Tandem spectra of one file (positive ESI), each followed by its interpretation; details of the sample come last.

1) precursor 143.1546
72.081 (22, C4H10N+ (loss of C4H9N)), 84.960 (63), 85.076 (10, C4H9N2+ (loss of C4H10)), 86.097 (3), 98.060 (5), 98.097 (5, C6H12N+ (loss of C2H7N)), 100.112 (69, C6H14N+ (loss of C2H5N)), 102.970 (10), 114.115 (100), 115.119 (6), 120.024 (18), 120.981 (4), 121.966 (10), 143.155 (14, precursor)
Likely formula C8H18N2 ([M+H]+, ion C8H19N2+). Confidence 0.74. RT = 3.0 min

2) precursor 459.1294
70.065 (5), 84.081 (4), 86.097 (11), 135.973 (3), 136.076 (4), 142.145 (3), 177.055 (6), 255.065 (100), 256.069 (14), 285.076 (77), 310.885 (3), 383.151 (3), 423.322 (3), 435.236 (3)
Small ions: 86.097 C5H12N+. Formula: undetermined. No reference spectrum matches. RT = 3.0 min

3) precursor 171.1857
72.045 (5), 72.081 (10, C4H10N+ (loss of C6H13N)), 86.096 (8, C5H12N+ (loss of C5H11N)), 88.953 (5), 89.071 (6), 100.112 (100, C6H14N+ (loss of C4H9N)), 101.116 (6), 111.081 (5), 113.107 (17, C6H13N2+ (loss of C4H10)), 128.144 (5, C8H18N+ (loss of C2H5N)), 130.967 (6), 142.147 (57), 148.977 (6), 171.186 (12, precursor)
Likely formula C10H22N2 ([M+H]+, ion C10H23N2+). Confidence 0.89. RT = 3.1 min.
Structure candidates for C10H22N2 [M+H]+, most likely first: N,N,N',N'-tetraethylethene-1,2-diamine, CCN(C=CN(CC)CC)CC, p=17%; something else, p=83%

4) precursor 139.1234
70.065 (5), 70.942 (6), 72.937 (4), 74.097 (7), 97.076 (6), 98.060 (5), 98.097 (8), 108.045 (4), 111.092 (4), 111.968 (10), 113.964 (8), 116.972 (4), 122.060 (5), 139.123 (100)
Ion formula probably C8H15N2+. This spectrum alone may not be enough to confirm it. RT = 3.1 min

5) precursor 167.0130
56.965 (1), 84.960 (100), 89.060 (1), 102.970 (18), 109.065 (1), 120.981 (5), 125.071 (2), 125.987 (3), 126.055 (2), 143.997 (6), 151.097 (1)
Reads as inorganic or metal-containing ion. Confidence 0.80. RT = 3.1 min

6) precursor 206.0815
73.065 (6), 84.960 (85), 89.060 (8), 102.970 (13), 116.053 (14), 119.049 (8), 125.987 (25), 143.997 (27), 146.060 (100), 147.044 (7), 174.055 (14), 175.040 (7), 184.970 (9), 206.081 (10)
Likely calcium adduct ion: CaC5H16N3O3+. Confidence 0.82. RT = 3.1 min

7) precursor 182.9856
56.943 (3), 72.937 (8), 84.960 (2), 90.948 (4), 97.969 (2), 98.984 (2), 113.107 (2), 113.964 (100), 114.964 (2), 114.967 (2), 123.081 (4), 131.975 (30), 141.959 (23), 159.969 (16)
Reads as inorganic or metal-containing ion. Confidence 0.80. RT = 3.1 min

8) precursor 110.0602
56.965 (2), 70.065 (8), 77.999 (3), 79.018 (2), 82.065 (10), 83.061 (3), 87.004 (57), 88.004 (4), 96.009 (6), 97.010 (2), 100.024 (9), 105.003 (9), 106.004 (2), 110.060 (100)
Ion formula probably C6H8NO+. This spectrum alone may not be enough to confirm it. RT = 3.1 min

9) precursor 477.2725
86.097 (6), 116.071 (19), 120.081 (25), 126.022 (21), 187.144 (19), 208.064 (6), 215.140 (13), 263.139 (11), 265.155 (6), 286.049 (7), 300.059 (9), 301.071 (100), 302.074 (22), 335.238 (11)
Small ions: 120.081 C8H10N+, 116.071 C5H10NO2+, 86.097 C5H12N+. Formula: undetermined. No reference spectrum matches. RT = 3.1 min

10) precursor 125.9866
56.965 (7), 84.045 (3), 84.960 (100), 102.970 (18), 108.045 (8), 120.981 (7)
Likely calcium adduct ion: CaC3H4NO2+. Confidence 0.65. RT = 3.1 min

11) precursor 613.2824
70.065 (9, C4H8N+), 91.890 (9), 119.086 (6, C9H11+), 126.022 (100, C2H8NO3S+), 177.055 (7, C10H9O3+), 207.066 (13, C11H11O4+), 292.762 (7), 337.253 (9), 405.111 (8), 410.737 (6), 462.267 (8), 480.278 (13), 484.860 (6), 558.118 (7)
Ion formula probably C26H49N2O10S2+. Confidence 0.65. RT = 3.1 min.
Structure candidates for C26H45NO10S2 [M+NH4]+, most likely first: 3-Sulfocholyltaurine, CC(CCC(=O)NCCS(=O)(=O)O)C1CCC2C3C(O)CC4CC(OS(=O)(=O)O)CCC4(C)C3CC(O)C12C, p=13%; CC(CCC(=O)NCCS(=O)(=O)O)C1CCC2C3C(OS(=O)(=O)O)C(O)C4CC(O)CCC4(C)C3CCC12C, p=8%; CC(CCC(=O)NCCS(=O)(=O)O)C1CCC2C3C(OS(=O)(=O)O)CC4CC(O)CCC4(C)C3CC(O)C12C, p=5%; something else, p=74%

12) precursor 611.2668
126.022 (100, C2H8NO3S+), 208.065 (26, C7H14NO4S+), 209.133 (13, C16H17+), 227.144 (13, C16H19O+), 235.149 (15), 253.159 (15), 317.227 (17), 335.237 (74), 336.241 (20), 353.248 (12), 460.252 (36), 461.255 (13), 478.262 (52), 514.284 (24, C26H44NO7S+ (loss of H3NO3S))
Likely formula C26H43NO10S2 ([M+NH4]+, ion C26H47N2O10S2+). Confidence 0.81. RT = 3.2 min

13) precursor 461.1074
126.022 (51), 157.101 (7, C12H13+), 159.117 (11, C12H15+), 199.149 (11), 208.064 (7), 209.133 (11, C16H17+), 213.164 (10), 227.143 (10), 227.180 (9), 285.076 (100, C16H13O5+ (loss of C6H8O6)), 286.079 (12), 319.242 (16), 335.237 (8), 337.252 (22)
Likely formula C22H20O11 ([M+H]+, ion C22H21O11+). Confidence 0.79. RT = 3.2 min

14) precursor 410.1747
84.081 (100, C5H10N+), 86.096 (26, C5H12N+), 126.092 (37, C7H12NO+), 145.029 (22, C9H5O2+), 147.044 (32, C9H7O2+), 177.055 (89, C10H9O3+), 235.144 (25, C13H19N2O2+ (loss of C6H9NO3S)), 274.155 (21, C15H20N3O2+ (loss of C4H8O3S)), 288.171 (20, C16H22N3O2+ (loss of C3H6O3S)), 322.159 (34, C16H24N3O2S+ (loss of C3H4O3)), 334.176 (36, C17H24N3O4+ (loss of C2H4OS)), 336.174 (29, C17H26N3O2S+ (loss of C2H2O3)), 362.171 (38, C18H24N3O5+ (loss of CH4S)), 364.169 (29, C18H26N3O3S+ (loss of CH2O2))
Likely formula C19H27N3O5S ([M+H]+, ion C19H28N3O5S+). Confidence 0.77. RT = 3.3 min

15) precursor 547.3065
126.022 (100, C2H8NO3S+), 138.022 (11, C3H8NO3S+), 156.033 (66, C3H10NO4S+), 159.117 (9, C12H15+), 208.064 (25, C7H14NO4S+), 209.132 (9), 333.221 (37), 335.237 (20), 351.232 (20), 458.236 (10, C26H36NO4S+ (loss of H11NO4)), 460.252 (12), 476.247 (14, C26H38NO5S+ (loss of H9NO3)), 478.262 (13), 494.257 (13, C26H40NO6S+ (loss of 2 H2O + NH3))
Ion formula probably C26H47N2O8S+. This scan alone may not settle the call. Confidence 0.56. RT = 3.3 min

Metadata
Organism or sample type: Mus musculus
Instrument: Q Exactive
Material: feces
Treatment: mono-colonized with Prevotella stercorea
Dataset: Mono-Colonized GF Reporter Mice
